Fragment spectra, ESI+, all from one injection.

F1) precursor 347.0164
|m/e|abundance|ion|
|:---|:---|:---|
|110.058|20||
|112.100|36||
|113.107|65||
|129.955|15||
|153.012|19||
|169.043|21||
|187.051|100|C10H7N2O2+|
|195.020|33||
|197.037|34||
|213.031|17||
|215.048|56||
|241.027|20|C9H7ClFN4O+|
|259.035|34||
|285.013|15|C11H5ClF3N4+ loss of CH2O3|
|286.987|16||
|301.011|21|C11H5ClF3N4O+ loss of CH2O2|
|303.024|99|C11H7ClF3N4O+ loss of CO2|
|347.017|64|C12H7ClF3N4O3+ precursor|
Which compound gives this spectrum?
Tentative composition C12H7ClF3N4O3+. A better scan would help confirm this. Retention 59.1 min.
Structure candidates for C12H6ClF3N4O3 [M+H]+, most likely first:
  0.19 O=C(O)c1cnn(-c2nc3cc(OC(F)(F)F)c(Cl)cc3[nH]2)c1
  0.81 not listed

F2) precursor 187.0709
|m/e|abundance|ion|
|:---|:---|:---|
|56.050|16|C3H6N+|
|57.057|5||
|58.028|4|C2H4NO+|
|58.064|2||
|70.066|2|C4H8N+|
|83.061|3|C4H7N2+|
|85.077|8|C4H9N2+|
|95.059|2|C5H7N2+ loss of C2H4O4|
|97.075|7|C5H9N2+ loss of C2H2O4|
|102.055|11|C4H8NO2+ loss of C3H3NO2|
|109.037|3||
|129.068|2||
|130.050|5|C5H8NO3+ loss of C2H3NO|
|131.162|2||
|142.073|4||
|143.080|3||
|169.056|2||
|187.072|100|C7H11N2O4+ precursor|
What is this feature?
C7H11N2O4+; most likely C7H10N2O4 as [M+H]+. No structure assigned. Retention 59.9 min.
Structure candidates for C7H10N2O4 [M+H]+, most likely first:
  0.07 2-[1-(carboxymethyl)-4,5-dihydroimidazol-2-yl]acetic acid, O=C(O)CC1=NCCN1CC(=O)O
  0.03 CC1NC(=O)COC(=O)CNC1=O (in silico)
  0.90 not listed

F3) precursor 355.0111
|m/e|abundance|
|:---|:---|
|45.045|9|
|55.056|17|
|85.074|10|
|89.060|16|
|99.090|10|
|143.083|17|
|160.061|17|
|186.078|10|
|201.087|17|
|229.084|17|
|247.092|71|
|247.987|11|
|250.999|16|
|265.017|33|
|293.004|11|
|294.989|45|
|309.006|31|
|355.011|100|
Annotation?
Tentative composition C14H16BrN2O2S+. A better scan would help confirm this. Retention 59.4 min.

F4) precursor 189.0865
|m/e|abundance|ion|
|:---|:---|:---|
|54.036|5||
|56.050|100|C3H6N+|
|58.066|7|C3H8N+|
|70.065|6|C4H8N+|
|74.060|13|C3H8NO+|
|99.091|6|C5H11N2+ loss of C2H2O4|
|102.055|68|C4H8NO2+ loss of C3H5NO2|
|114.052|5||
|130.074|5||
What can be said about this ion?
C7H13N2O4+; most likely C7H12N2O4 as [M+H]+. No structure assigned. Retention 59.8 min.
Structure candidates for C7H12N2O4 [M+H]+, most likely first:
  0.14 2-[3-(carboxymethyl)imidazolidin-1-yl]acetic acid, O=C(O)CN1CCN(CC(=O)O)C1
  0.86 not listed

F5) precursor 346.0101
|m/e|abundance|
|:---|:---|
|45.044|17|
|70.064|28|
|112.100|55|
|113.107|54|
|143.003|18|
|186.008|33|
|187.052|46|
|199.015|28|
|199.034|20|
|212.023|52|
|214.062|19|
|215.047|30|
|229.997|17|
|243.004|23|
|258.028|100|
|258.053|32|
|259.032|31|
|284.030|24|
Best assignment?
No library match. No formula scored well. Small ions: 113.107 C6H13N2+, 70.064 C4H8N+. Commonly read as 70.064 (proline immonium), though other structures fit. Retention 59.5 min.

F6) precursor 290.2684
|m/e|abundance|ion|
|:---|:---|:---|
|44.050|8|C2H6N+|
|56.049|15|C3H6N+|
|57.069|11|C4H9+|
|71.086|11|C5H11+|
|95.059|5||
|118.084|6||
|122.079|10||
|158.090|5||
|160.060|35||
|161.061|4||
|242.248|93|C15H32NO+ loss of CH4O2|
|243.253|5||
|272.251|5||
|290.267|100|C16H36NO3+ precursor|
What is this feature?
Tentative composition C16H36NO3+. Retention 60.6 min.

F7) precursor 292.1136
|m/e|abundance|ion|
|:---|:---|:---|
|74.061|5|C3H8NO+|
|86.060|11|C4H8NO+|
|88.040|11|C3H6NO2+|
|102.055|5|C4H8NO2+|
|114.055|15|C5H8NO2+|
|132.066|100|C5H10NO3+|
|160.060|89|C6H10NO4+|
Annotation?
[M+H]+ of C10H17N3O7; best candidate, uncertain: NC(=O)CN(CCN(CC(=O)O)CC(=O)O)CC(=O)O. Retention 60.1 min.
Structure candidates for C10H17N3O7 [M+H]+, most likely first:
  0.69 NC(=O)CN(CCN(CC(=O)O)CC(=O)O)CC(=O)O
  0.31 not listed

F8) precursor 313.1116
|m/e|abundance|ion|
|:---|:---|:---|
|72.080|7|C4H10N+|
|82.024|6||
|88.076|5|C4H10NO+|
|123.081|6|C8H11O+|
|136.037|5|C5H7NNaO2+|
|154.057|5||
|158.094|8|C9H13NNa+|
|182.039|9|C3H8N3O6+|
|183.061|5|C4H11N2O6+|
|209.098|7||
|223.114|6||
|251.104|7||
|254.870|4||
|255.107|33||
|256.089|6|C8H15N3NaO5+ loss of C2H3NO|
|268.086|12||
|296.119|6||
|313.111|100|C10H18N4NaO6+ precursor|
Annotation?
Tentative composition C10H18N4NaO6+. Retention 59.3 min.
Structure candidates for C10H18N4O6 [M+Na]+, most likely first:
  0.14 NC(=O)CN(CCN(CC(N)=O)CC(=O)O)CC(=O)O
  0.86 not listed

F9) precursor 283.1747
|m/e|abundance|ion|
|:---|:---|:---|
|45.034|100|C2H5O+|
|73.065|7|C4H9O+|
|89.043|7||
|89.061|53|C4H9O2+|
|133.084|10||
|161.094|11||
|188.053|5||
|238.235|7||
Best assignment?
[M+H]+ of C12H26O7; best candidate, uncertain: Hexaethylene glycol, OCCOCCOCCOCCOCCOCCO. Retention 59.2 min.
Structure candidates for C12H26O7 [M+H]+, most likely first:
  0.68 Hexaethylene glycol, OCCOCCOCCOCCOCCOCCO
  0.32 not listed

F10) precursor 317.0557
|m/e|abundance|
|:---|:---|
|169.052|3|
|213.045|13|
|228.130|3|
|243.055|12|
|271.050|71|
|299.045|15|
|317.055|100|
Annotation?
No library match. Candidate ion formulas, none certain: C12H15Cl2N4O2+ 0.26; C13H14N2NaO4S+ 0.19. Neutral losses: H2O to 299.045, CH2O2 to 271.050, C2H2O3 to 243.055. Retention 59.0 min.

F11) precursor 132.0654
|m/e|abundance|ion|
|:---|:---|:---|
|42.034|48|C2H4N+ loss of C3H6O3|
|43.019|10|C2H3O+ loss of C3H7NO2|
|44.050|4|C2H6N+ loss of C3H4O3|
|45.034|100|C2H5O+ loss of C3H5NO2|
|56.050|61|C3H6N+ loss of C2H4O3|
|60.044|17|C2H6NO+ loss of C3H4O2|
|62.930|42||
|74.060|76|C3H8NO+ loss of C2H2O2|
|88.038|10||
What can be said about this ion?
C5H10NO3+; most likely C5H9NO3 as [M+H]+. No structure assigned. Retention 60.3 min.
Structure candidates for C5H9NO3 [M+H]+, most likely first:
  0.06 3-(2-hydroxyethyl)-1,3-oxazolidin-5-one, O=C1CN(CCO)CO1
  0.06 2-(1,3-oxazolidin-3-yl)acetic acid, O=C(O)CN1CCOC1
  0.88 not listed

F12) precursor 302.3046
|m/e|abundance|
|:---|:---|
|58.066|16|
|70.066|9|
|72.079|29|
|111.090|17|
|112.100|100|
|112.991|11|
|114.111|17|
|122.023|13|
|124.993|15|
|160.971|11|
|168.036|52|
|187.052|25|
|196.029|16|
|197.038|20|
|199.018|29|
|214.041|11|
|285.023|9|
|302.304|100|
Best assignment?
Tentative composition C18H40NO2+. Some main peaks are unassigned, so the spectrum may be mixed. Retention 59.3 min.

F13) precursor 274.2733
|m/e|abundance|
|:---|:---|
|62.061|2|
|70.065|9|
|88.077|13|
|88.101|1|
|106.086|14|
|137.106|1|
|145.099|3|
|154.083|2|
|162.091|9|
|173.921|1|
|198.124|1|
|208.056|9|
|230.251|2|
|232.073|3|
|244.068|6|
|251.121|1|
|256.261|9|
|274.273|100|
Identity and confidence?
C16H36NO2+; most likely C16H35NO2 as [M+H]+. No structure assigned. Retention 60.1 min.

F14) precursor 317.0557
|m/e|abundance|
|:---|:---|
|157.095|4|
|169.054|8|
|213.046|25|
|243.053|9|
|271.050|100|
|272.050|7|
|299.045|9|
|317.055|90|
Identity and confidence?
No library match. Candidate ion formulas, none certain: C13H14N2NaO4S+ 0.13. Neutral losses: CH2O2 to 271.050. Retention 59.6 min.

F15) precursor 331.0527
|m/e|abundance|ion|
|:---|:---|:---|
|43.055|100|C3H7+|
|88.072|35||
|150.019|11|C7H4NO3+|
|181.067|68||
|196.098|49||
|207.043|11|C9H12KO3+|
|225.051|73||
What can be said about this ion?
Likely EDTA, O=C(O)CN(CCN(CC(=O)O)CC(=O)O)CC(=O)O (C10H16N2O8, [M+K]+). Another ion of the same compound would help confirm this. Retention 60.0 min.

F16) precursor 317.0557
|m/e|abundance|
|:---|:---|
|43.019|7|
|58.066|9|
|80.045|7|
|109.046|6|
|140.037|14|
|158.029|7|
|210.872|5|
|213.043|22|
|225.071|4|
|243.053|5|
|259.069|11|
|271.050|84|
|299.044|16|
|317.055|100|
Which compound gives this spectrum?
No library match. No formula scored well. Neutral losses: H2O to 299.044, CH2O2 to 271.050. Small ions: 58.066 C3H8N+, 43.019 C2H3O+. Retention 60.5 min.

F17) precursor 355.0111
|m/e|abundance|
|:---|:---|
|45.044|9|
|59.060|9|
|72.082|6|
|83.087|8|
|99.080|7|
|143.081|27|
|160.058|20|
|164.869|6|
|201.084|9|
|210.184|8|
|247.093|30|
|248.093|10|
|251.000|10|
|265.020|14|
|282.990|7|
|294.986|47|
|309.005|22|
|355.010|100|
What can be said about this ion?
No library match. No formula scored well. Neutral losses: CH2O2 to 309.005. Small ions: 83.087 C6H11+, 72.082 C4H10N+, 59.060 C2H7N2+. Retention 58.9 min.

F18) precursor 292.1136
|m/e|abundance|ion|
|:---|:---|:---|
|56.050|8|C3H6N+|
|60.045|8|C2H6NO+|
|74.060|7|C3H8NO+|
|86.061|6|C4H8NO+|
|88.040|8|C3H6NO2+|
|104.068|5||
|114.054|27|C5H8NO2+|
|130.050|22|C5H8NO3+|
|131.082|4|C5H11N2O2+|
|132.065|71|C5H10NO3+|
|159.077|37|C6H11N2O3+|
|160.060|100|C6H10NO4+|
|161.065|4||
|186.040|4|C7H8NO5+|
|187.097|5|C9H15O4+|
|247.093|7|C9H15N2O6+ loss of CH3NO|
Identity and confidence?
[M+H]+ of C10H17N3O7; best candidate, uncertain: NC(=O)CN(CCN(CC(=O)O)CC(=O)O)CC(=O)O. Retention 60.6 min.
Structure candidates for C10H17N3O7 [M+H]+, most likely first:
  0.68 NC(=O)CN(CCN(CC(=O)O)CC(=O)O)CC(=O)O
  0.32 not listed

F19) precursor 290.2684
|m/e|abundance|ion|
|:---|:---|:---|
|57.070|27|C4H9+|
|58.065|17|C3H8N+|
|74.061|13|C3H8NO+|
|88.075|12|C4H10NO+|
|100.990|5||
|118.086|12|C5H12NO2+|
|128.952|4||
|132.064|5||
|160.057|13||
|242.248|86|C15H32NO+ loss of CH4O2|
|246.107|7||
|248.150|4||
|272.262|4||
|290.270|100|C16H36NO3+ precursor|
What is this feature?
[M+H]+ of C16H35NO3; a weak lead is N,N-bis(2-hydroxyethyl)dodecan-1-amine oxide, CCCCCCCCCCCC[N+]([O-])(CCO)CCO or something close to it. Retention 59.2 min.
Structure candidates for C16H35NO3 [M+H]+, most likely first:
  0.64 N,N-bis(2-hydroxyethyl)dodecan-1-amine oxide, CCCCCCCCCCCC[N+]([O-])(CCO)CCO
  0.36 not listed

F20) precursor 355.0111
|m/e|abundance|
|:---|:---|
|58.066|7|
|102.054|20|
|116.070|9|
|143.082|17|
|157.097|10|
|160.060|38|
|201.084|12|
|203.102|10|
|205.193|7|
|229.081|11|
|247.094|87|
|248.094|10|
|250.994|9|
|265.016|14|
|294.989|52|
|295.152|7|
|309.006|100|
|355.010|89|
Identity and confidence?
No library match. No formula scored well. Neutral losses: CH2O2 to 309.006, C2H4O2 to 294.989. Small ions: 116.070 C5H10NO2+, 102.054 C4H8NO2+, 58.066 C3H8N+. Retention 60.4 min.

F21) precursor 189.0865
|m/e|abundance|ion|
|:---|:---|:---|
|44.051|15|C2H6N+|
|56.050|100|C3H6N+|
|58.066|22|C3H8N+|
|74.061|22|C3H8NO+|
|79.056|14||
|85.074|5||
|102.056|83|C4H8NO2+ loss of C3H5NO2|
|108.072|9||
|130.071|11||
|147.118|10||
Which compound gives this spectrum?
C7H13N2O4+; most likely C7H12N2O4 as [M+H]+. No structure assigned. Retention 60.4 min.
Structure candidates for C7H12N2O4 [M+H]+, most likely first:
  0.14 2-[3-(carboxymethyl)imidazolidin-1-yl]acetic acid, O=C(O)CN1CCN(CC(=O)O)C1
  0.86 not listed

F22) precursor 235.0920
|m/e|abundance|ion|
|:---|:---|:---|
|56.046|5||
|88.038|16|C3H6NO2+|
|102.055|100|C4H8NO2+|
|114.052|7||
|127.048|12||
|132.068|27||
|147.112|14|C6H15N2O2+ loss of C2O4|
|160.061|19|C6H10NO4+ loss of C2H5NO2|
Which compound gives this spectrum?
[M+H]+ of C8H14N2O6; best candidate, uncertain: Ethylenediaminetriacetic acid, O=C(O)CNCCN(CC(=O)O)CC(=O)O. Retention 59.5 min.
Structure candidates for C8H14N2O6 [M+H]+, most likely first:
  0.68 Ethylenediaminetriacetic acid, O=C(O)CNCCN(CC(=O)O)CC(=O)O
  0.32 not listed

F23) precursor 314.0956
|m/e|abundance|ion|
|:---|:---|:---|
|72.079|5||
|124.035|5||
|124.059|2|C3H10NO4+|
|136.035|2||
|137.103|6||
|138.049|2||
|154.009|3||
|181.058|2|C6H10N2NaO3+|
|182.042|49|C6H9NNaO4+|
|183.044|2||
|225.081|3||
|239.063|7|C8H12N2NaO5+ loss of C2H5NO2|
|252.092|2||
|253.073|7||
|256.089|10|C8H15N3NaO5+ loss of C2H2O2|
|257.073|26|C8H14N2NaO6+ loss of C2H3NO|
|271.093|2||
|314.095|100|C10H17N3NaO7+ precursor|
Best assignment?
[M+Na]+ of C10H17N3O7; best candidate, uncertain: NC(=O)CN(CCN(CC(=O)O)CC(=O)O)CC(=O)O. Retention 60.3 min.
Structure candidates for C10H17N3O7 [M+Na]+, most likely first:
  0.53 NC(=O)CN(CCN(CC(=O)O)CC(=O)O)CC(=O)O
  0.04 O=C(O)CNC(=O)CNCCN(CC(=O)O)CC(=O)O (in silico)
  0.43 not listed

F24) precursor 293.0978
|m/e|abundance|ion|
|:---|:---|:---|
|132.065|42|C5H10NO3+|
|134.040|12||
|160.059|100|C6H10NO4+|
|162.880|14||
|177.127|9||
|190.088|18||
Which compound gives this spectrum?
Likely EDTA, O=C(O)CN(CCN(CC(=O)O)CC(=O)O)CC(=O)O or a close isomer (C10H16N2O8, [M+H]+). Retention 59.3 min.
Structure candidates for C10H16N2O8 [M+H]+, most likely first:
  0.46 EDTA, O=C(O)CN(CCN(CC(=O)O)CC(=O)O)CC(=O)O
  0.54 not listed

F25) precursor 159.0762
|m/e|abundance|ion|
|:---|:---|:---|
|44.050|7|C2H6N+|
|45.014|5||
|45.034|5|C2H5O+|
|56.050|42|C3H6N+|
|72.046|25||
|73.075|8||
|74.061|18|C3H8NO+ loss of C3H3NO2|
|84.068|12||
|85.076|6|C4H9N2+ loss of C2H2O3|
|86.060|28|C4H8NO+ loss of C2H3NO2|
|102.055|43|C4H8NO2+ loss of C2H3NO|
|114.054|8|C5H8NO2+ loss of CH3NO|
|129.066|100|C5H9N2O2+ loss of CH2O|
|130.049|28|C5H8NO3+ loss of CH3N|
What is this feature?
C6H11N2O3+; most likely C6H10N2O3 as [M+H]+. No structure assigned. Retention 60.2 min.

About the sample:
Organism: Homo sapiens
Acquired on: 6545 Q-TOF LC/MS
Dose: 10 uL injection
Title: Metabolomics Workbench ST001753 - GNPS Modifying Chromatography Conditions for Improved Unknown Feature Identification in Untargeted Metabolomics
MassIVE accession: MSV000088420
